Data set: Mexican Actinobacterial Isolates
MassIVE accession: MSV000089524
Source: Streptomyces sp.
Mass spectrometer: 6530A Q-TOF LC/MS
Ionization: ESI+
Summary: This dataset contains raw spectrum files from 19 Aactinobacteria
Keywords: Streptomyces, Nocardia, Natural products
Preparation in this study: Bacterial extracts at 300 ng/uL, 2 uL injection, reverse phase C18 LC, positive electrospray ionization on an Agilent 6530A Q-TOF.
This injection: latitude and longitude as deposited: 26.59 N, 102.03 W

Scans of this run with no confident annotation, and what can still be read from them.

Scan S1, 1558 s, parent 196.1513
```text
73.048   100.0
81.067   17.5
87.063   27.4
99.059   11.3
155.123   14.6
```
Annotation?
Likely siloxane background ion.

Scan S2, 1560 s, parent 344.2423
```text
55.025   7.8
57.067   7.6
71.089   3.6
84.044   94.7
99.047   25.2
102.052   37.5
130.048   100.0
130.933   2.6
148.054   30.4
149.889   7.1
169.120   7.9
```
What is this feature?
The ion is C18H34NO5+. Much of the strong signal is not assigned to this ion.

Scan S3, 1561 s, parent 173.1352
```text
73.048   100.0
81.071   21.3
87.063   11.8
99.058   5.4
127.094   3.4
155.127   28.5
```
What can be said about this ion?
Likely siloxane background ion.

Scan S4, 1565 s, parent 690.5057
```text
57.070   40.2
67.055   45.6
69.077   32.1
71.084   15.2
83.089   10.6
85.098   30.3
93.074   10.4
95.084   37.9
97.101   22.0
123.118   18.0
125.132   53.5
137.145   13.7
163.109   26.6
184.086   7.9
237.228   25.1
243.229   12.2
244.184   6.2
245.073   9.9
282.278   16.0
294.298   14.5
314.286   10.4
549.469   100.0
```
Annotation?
Ion C37H73NO8P+, likely [M+NH4]+ of C37H69O8P; structure open. Class: Glycerophospholipids.
Peak assignments: 314.286 C22H36N+ | 282.278 C18H36NO+ | 243.229 C15H31O2+ | 125.132 C9H17+ | 123.118 C9H15+ | 97.101 C7H13+ | 95.084 C7H11+ | 71.084 C5H11+ | 67.055 C5H7+ | 57.070 C4H9+

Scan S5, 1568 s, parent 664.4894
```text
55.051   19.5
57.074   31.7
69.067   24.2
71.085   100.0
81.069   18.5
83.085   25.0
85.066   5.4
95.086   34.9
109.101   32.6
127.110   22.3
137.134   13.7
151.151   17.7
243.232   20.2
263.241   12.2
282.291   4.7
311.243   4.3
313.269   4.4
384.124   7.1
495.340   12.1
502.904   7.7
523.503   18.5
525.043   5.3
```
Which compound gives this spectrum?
Ion formula probably C35H71NO8P+.
Peak assignments: 495.340 C25H52O7P+ | 243.232 C15H31O2+ | 127.110 C8H15O+ | 109.101 C8H13+ | 95.086 C7H11+ | 85.066 C5H9O+ | 83.085 C6H11+ | 81.069 C6H9+ | 71.085 C5H11+

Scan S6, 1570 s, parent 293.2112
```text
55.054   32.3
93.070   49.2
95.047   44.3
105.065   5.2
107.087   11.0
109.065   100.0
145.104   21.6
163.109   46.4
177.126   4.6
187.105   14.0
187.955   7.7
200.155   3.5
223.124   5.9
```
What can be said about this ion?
Ion formula probably C18H29O3+. A better scan would help confirm this.
Peak assignments: 177.126 C12H17O+ | 109.065 C7H9O+ | 107.087 C8H11+ | 93.070 C7H9+ | 55.054 C4H7+
Ranked candidates for C18H28O3 [M+H]+: 8-[3-oxo-2-[(E)-pent-2-enyl]cyclopenten-1-yl]octanoic acid, CCC=CCC1=C(CCCCCCCC(=O)O)CCC1=O: 0.10 | spongosoritin A, CCC=CC(CC)CC1(C)C=C(CC)C(=CC(=O)OC)O1: 0.03 | not listed: 0.87

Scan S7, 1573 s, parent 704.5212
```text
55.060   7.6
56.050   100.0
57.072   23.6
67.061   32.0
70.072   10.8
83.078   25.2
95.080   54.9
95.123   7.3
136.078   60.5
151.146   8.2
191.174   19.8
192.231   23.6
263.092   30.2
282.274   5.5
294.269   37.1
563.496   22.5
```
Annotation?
Ion formula probably C38H75NO8P+. A better scan would help confirm this. Much of the strong signal is not assigned to this ion.

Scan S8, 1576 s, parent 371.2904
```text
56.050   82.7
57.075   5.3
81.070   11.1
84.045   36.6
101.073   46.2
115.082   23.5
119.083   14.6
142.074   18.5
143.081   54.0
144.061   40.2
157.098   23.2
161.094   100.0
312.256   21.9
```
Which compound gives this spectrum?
Ion C20H39N2O4+, likely [M+H]+ of C20H38N2O4; structure open. A better scan would help confirm this.
Peak assignments: 312.256 C18H34NO3+ | 161.094 C6H13N2O3+ | 157.098 C7H13N2O2+ | 143.081 C6H11N2O2+ | 119.083 C4H11N2O2+ | 84.045 C4H6NO+ | 81.070 C6H9+ | 56.050 C3H6N+
Ranked candidates for C20H38N2O4 [M+H]+: CCCCCCCCCCCCCC(=O)NC(CCCC(N)=O)C(=O)O (in silico): 0.14 | not listed: 0.86

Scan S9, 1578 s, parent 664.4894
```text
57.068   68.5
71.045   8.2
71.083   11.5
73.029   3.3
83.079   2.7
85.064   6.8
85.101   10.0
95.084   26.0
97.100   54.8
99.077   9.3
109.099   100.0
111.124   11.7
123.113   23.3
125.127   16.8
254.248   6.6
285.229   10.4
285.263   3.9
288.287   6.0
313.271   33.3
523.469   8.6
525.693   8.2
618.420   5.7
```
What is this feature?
The ion is C35H71NO8P+. Class: Glycerophospholipids.
Peak assignments: 523.469 C33H63O4+ | 313.271 C19H37O3+ | 288.287 C17H38NO2+ | 254.248 C16H32NO+ | 97.100 C7H13+ | 95.084 C7H11+ | 85.101 C6H13+ | 85.064 C5H9O+ | 57.068 C4H9+

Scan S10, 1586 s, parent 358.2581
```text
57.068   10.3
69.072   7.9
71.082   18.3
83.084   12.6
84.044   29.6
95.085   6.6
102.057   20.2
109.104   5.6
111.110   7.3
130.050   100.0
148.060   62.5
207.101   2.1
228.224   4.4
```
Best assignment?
Likely 2-(tetradecanoylamino)pentanedioic acid, CCCCCCCCCCCCCC(=O)NC(CCC(=O)O)C(=O)O or a close isomer (C19H35NO5, [M+H]+).
Peak assignments: 148.060 C5H10NO4+ | 130.050 C5H8NO3+ | 102.057 C4H8NO2+ | 95.085 C7H11+ | 84.044 C4H6NO+ | 83.084 C6H11+ | 57.068 C4H9+
Ranked candidates for C19H35NO5 [M+H]+: 2-(tetradecanoylamino)pentanedioic acid, CCCCCCCCCCCCCC(=O)NC(CCC(=O)O)C(=O)O: 0.83 | not listed: 0.17

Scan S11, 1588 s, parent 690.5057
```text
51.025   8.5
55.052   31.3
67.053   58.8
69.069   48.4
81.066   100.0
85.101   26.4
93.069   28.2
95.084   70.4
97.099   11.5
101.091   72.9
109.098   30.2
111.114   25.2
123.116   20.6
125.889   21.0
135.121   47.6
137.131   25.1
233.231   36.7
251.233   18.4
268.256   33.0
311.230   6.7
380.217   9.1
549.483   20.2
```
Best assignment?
The ion is C37H73NO8P+. Much of the strong signal is not assigned to this ion.

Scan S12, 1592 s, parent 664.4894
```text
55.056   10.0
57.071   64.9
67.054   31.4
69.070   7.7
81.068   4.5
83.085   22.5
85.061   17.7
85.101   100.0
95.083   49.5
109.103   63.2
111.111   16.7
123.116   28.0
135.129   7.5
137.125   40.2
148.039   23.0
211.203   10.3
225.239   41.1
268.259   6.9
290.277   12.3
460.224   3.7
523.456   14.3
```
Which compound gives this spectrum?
Likely the lipid PE 30:0 (C35H70NO8P, [M+H]+).
Peak assignments: 211.203 C14H27O+ | 148.039 C8H6NO2+ | 123.116 C9H15+ | 109.103 C8H13+ | 95.083 C7H11+ | 85.101 C6H13+ | 83.085 C6H11+ | 69.070 C5H9+ | 67.054 C5H7+ | 57.071 C4H9+

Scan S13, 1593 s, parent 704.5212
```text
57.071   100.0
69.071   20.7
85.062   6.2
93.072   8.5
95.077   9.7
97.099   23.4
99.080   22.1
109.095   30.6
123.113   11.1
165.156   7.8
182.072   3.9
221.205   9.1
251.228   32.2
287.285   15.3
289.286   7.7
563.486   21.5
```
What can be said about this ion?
Ion formula probably C38H75NO8P+. A better scan would help confirm this.
Peak assignments: 289.286 C21H37+ | 99.080 C6H11O+ | 97.099 C7H13+ | 93.072 C7H9+ | 69.071 C5H9+ | 57.071 C4H9+

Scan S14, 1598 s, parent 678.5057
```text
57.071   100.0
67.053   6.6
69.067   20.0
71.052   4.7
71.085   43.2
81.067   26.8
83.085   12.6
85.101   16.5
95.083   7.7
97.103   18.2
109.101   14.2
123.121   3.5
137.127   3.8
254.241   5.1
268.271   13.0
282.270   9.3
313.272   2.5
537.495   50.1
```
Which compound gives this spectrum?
The ion is C36H73NO8P+. A better scan would help confirm this.
Peak assignments: 109.101 C8H13+ | 97.103 C7H13+ | 85.101 C6H13+ | 83.085 C6H11+ | 71.085 C5H11+ | 67.053 C5H7+ | 57.071 C4H9+

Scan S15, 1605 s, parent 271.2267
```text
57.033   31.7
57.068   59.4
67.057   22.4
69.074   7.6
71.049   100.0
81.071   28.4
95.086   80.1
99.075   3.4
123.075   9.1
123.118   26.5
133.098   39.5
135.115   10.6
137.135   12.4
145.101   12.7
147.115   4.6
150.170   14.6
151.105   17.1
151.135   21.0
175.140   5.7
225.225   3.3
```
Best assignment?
Ion formula probably C16H31O3+.
Peak assignments: 147.115 C11H15+ | 145.101 C11H13+ | 123.118 C9H15+ | 95.086 C7H11+ | 81.071 C6H9+ | 71.049 C4H7O+ | 57.068 C4H9+ | 57.033 C3H5O+

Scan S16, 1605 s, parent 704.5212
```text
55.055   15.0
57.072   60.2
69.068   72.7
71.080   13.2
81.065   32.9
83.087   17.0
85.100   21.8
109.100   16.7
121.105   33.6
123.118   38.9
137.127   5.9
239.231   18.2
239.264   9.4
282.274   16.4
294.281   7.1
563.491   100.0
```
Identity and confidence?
The ion is C38H75NO8P+. Much of the strong signal is not assigned to this ion.

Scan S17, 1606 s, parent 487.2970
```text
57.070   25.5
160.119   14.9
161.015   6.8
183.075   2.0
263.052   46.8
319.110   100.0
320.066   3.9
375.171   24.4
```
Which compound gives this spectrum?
Ion C29H44O4P+, likely [M+H]+ of C29H43O4P; structure open. Class: Organic phosphoric acids and derivatives.
Peak assignments: 375.171 C21H28O4P+ | 319.110 C17H20O4P+ | 57.070 C4H9+
Ranked candidates for C29H43O4P [M+H]+: CC(C)(C)c1cc2c(c(C(C)(C)C)c1)OP(=O)(O)Oc1c(cc(C(C)(C)C)cc1C(C)(C)C)C2: 0.53 | CC(C)(C)c1ccc2c(C(C)(C)C)c1Cc1c(C(C)(C)C)ccc(c1C(C)(C)C)OP(=O)(O)O2: 0.04 | COP1(=O)Oc2c(cc(C(C)(C)C)cc2C(C)(C)C)-c2cc(C(C)(C)C)cc(C(C)(C)C)c2O1: 0.04 | CC(C)(C)c1cc2c(c(C(C)(C)C)c1)Cc1c(cc(C(C)(C)C)cc1C(C)(C)C)OP(=O)(O)O2: 0.04 | not listed: 0.35

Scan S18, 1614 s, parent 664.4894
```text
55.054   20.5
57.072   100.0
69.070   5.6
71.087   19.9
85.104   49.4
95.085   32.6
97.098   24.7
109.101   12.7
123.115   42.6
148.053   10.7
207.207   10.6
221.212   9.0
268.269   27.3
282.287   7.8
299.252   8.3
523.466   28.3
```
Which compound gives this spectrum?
The ion is C35H71NO8P+. Much of the strong signal is not assigned to this ion.

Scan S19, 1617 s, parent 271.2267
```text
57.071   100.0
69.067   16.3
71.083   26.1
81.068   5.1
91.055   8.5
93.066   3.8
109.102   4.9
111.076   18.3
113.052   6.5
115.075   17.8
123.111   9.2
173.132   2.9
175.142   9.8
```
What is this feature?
Ion formula probably C16H31O3+.
Peak assignments: 115.075 C6H11O2+ | 109.102 C8H13+ | 91.055 C7H7+ | 57.071 C4H9+

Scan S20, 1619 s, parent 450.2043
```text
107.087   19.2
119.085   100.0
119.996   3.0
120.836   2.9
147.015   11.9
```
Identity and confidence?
Small ions: 107.087 C8H11+. Tentative formulas, best first: C23H33NO6P+ (92% of fragment height). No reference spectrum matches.

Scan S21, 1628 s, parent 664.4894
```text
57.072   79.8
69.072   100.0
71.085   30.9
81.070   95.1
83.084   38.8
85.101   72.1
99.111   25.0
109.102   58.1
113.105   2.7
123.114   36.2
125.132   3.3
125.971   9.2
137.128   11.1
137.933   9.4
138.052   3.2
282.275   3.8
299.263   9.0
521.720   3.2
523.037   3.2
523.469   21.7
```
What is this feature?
The ion is C35H71NO8P+. Class: Glycerophospholipids.
Peak assignments: 523.469 C33H63O4+ | 109.102 C8H13+ | 85.101 C6H13+ | 83.084 C6H11+ | 81.070 C6H9+ | 71.085 C5H11+

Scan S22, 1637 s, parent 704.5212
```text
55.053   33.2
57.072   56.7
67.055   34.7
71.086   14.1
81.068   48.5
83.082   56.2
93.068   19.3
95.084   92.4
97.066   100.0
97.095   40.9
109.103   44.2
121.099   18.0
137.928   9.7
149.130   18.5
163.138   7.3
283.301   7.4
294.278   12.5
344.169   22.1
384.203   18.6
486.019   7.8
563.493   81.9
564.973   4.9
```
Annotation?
Likely the lipid PE 33:1 (C38H74NO8P, [M+H]+).
Peak assignments: 294.278 C19H36NO+ | 283.301 C19H39O+ | 121.099 C9H13+ | 97.066 C6H9O+ | 95.084 C7H11+ | 93.068 C7H9+ | 81.068 C6H9+ | 71.086 C5H11+ | 67.055 C5H7+ | 55.053 C4H7+
